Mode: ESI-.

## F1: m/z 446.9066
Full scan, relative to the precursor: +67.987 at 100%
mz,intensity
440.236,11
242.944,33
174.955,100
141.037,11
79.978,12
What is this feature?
Reads as inorganic or metal-containing ion. Elutes at 3.1 min. Collision energy 25.

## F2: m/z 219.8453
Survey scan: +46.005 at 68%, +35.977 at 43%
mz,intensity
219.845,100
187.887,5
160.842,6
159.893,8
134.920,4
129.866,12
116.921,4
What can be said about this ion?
Reads as inorganic or metal-containing ion. Elutes at 3.1 min. Collision energy 25.

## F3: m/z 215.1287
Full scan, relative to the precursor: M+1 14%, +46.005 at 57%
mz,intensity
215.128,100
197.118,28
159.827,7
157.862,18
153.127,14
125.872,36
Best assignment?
Ion C11H19O4-, likely [M-H]- of C11H20O4; structure open. Elutes at 3.1 min. Collision energy 25.

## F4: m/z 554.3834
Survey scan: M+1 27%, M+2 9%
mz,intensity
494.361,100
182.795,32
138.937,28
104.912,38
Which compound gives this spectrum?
Best ion formula, uncertain: C27H57NO8P-. Elutes at 3.1 min. Collision energy 25.
Annotated peaks: 494.361 = C25H53NO6P- (loss of C2H4O2)

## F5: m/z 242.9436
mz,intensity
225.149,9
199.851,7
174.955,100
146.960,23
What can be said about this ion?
Reads as inorganic or metal-containing ion. This scan alone may not settle the call. The spectrum may be mixed. Elutes at 3.1 min. Collision energy 25.

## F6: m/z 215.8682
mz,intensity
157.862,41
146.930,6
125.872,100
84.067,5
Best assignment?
Reads as inorganic or metal-containing ion. Elutes at 3.1 min. Collision energy 25.

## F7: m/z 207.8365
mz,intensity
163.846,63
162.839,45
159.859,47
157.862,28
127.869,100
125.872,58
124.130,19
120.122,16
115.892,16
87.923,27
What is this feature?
Reads as inorganic or metal-containing ion. Elutes at 3.1 min. Collision energy 25.

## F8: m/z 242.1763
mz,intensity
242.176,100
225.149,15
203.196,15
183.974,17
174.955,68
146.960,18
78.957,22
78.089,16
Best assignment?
Best ion formula, uncertain: C13H24NO3-. This scan alone may not settle the call. Some main peaks are unassigned, so the spectrum may be mixed. Elutes at 3.1 min. Collision energy 25.

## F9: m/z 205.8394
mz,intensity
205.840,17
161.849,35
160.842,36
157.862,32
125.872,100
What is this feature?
Reads as inorganic or metal-containing ion. Elutes at 3.1 min. Collision energy 25.

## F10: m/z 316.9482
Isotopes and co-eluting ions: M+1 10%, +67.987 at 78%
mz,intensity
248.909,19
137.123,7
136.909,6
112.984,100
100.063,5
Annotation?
Reads as inorganic or metal-containing ion. Elutes at 3.1 min. Collision energy 25.

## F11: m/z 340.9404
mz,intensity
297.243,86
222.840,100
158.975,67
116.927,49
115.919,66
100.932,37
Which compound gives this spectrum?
Reads as inorganic or metal-containing ion. The spectrum may be mixed. Elutes at 3.1 min. Collision energy 25.

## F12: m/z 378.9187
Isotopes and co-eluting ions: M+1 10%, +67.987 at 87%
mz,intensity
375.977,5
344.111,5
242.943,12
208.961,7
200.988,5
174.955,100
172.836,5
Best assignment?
Reads as inorganic or metal-containing ion. Elutes at 3.1 min. Collision energy 25.

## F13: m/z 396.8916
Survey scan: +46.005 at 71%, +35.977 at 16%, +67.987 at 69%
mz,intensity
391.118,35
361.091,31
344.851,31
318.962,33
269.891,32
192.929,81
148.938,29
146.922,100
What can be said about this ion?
Reads as inorganic or metal-containing ion. Elutes at 3.1 min. Collision energy 25.

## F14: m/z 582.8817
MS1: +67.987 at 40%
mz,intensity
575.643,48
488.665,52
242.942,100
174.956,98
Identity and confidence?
Reads as inorganic or metal-containing ion. Elutes at 3.2 min. Collision energy 25.

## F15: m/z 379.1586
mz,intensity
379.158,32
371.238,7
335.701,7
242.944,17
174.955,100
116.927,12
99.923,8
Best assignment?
Candidate ion formulas, none certain: C12H33N2O5P2S- (39% of fragment height). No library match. The spectrum may be mixed. Elutes at 3.2 min. Collision energy 25.

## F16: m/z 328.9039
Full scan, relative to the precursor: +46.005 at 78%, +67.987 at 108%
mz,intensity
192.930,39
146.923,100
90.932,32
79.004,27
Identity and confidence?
Reads as inorganic or metal-containing ion. Elutes at 3.2 min. Collision energy 25.

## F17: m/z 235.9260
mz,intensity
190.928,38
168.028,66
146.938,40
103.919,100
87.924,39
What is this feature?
Reads as inorganic or metal-containing ion. Elutes at 3.2 min. Collision energy 25.

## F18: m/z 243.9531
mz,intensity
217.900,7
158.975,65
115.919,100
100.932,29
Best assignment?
Reads as inorganic or metal-containing ion. Elutes at 3.2 min. Collision energy 25.

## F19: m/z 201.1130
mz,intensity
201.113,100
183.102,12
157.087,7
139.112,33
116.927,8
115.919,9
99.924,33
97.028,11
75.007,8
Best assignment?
Best ion formula, uncertain: C10H17O4-. This scan alone may not settle the call. The spectrum may be mixed. Elutes at 3.2 min. Collision energy 25.

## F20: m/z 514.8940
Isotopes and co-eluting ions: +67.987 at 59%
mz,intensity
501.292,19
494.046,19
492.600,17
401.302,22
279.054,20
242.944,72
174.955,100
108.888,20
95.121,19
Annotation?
Reads as inorganic or metal-containing ion. This scan alone may not settle the call. Elutes at 3.2 min. Collision energy 25.

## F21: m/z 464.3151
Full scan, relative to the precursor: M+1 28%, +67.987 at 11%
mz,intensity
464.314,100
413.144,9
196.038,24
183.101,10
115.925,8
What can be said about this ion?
Ion formula C23H47NO6P-; adduct and structure open. This scan alone may not settle the call. Elutes at 3.2 min. Collision energy 25.

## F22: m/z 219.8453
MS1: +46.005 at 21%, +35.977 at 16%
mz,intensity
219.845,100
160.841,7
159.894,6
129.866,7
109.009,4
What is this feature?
Reads as inorganic or metal-containing ion. Elutes at 3.2 min. Collision energy 25.

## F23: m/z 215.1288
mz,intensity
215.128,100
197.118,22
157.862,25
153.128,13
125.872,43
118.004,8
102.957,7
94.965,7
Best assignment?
Ion C11H19O4-, likely [M-H]- of C11H20O4; structure open. The spectrum may be mixed. Elutes at 3.2 min. Collision energy 25.

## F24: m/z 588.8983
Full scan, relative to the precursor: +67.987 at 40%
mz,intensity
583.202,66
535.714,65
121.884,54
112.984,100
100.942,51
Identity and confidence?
Reads as inorganic or metal-containing ion. Elutes at 3.2 min. Collision energy 25.

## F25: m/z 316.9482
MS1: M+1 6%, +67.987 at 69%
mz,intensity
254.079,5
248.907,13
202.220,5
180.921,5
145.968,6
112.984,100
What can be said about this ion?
Reads as inorganic or metal-containing ion. Elutes at 3.2 min. Collision energy 25.

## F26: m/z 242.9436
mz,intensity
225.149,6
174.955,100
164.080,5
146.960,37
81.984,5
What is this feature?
Reads as inorganic or metal-containing ion. This scan alone may not settle the call. The spectrum may be mixed. Elutes at 3.2 min. Collision energy 25.

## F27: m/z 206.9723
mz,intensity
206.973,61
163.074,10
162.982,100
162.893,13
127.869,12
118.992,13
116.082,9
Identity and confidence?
Reads as inorganic or metal-containing ion. Elutes at 3.2 min. Collision energy 25.

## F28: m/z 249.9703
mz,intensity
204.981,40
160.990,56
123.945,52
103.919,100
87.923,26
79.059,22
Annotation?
Reads as inorganic or metal-containing ion. The spectrum may be mixed. Elutes at 3.2 min. Collision energy 25.

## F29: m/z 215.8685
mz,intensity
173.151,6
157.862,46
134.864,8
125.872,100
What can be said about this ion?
Reads as inorganic or metal-containing ion. This scan alone may not settle the call. Elutes at 3.2 min. Collision energy 25.

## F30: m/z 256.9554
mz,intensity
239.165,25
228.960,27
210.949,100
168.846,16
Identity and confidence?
Reads as inorganic or metal-containing ion. The spectrum may be mixed. Elutes at 3.2 min. Collision energy 25.

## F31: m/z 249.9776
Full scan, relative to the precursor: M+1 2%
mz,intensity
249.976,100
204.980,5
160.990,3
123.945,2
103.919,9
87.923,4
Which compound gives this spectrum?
Reads as inorganic or metal-containing ion. Elutes at 3.3 min. Collision energy 25.

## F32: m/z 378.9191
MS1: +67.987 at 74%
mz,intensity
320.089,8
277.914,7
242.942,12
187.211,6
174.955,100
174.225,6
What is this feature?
Reads as inorganic or metal-containing ion. Elutes at 3.3 min. Collision energy 25.

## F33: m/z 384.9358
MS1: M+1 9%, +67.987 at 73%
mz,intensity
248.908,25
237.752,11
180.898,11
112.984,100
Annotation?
Reads as inorganic or metal-containing ion. Elutes at 3.3 min. Collision energy 25.

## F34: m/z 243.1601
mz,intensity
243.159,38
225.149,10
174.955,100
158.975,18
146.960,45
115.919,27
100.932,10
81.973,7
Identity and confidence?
Best ion formula, uncertain: C13H23O4-. Some main peaks are unassigned, so the spectrum may be mixed. The spectrum may be mixed. Elutes at 3.3 min. Collision energy 25.

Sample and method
Source: Homo sapiens
MS platform: Thermo Q Exactive Orbitrap
Sample: blank or medium control
This injection: method: negative ion mode; genotype: control shRNA (shNC); medium: DMEM with 10% fetal bovine serum; material: renal cancer cells; strain: RCC4; extract: methanol-chloroform lipid extraction
Study: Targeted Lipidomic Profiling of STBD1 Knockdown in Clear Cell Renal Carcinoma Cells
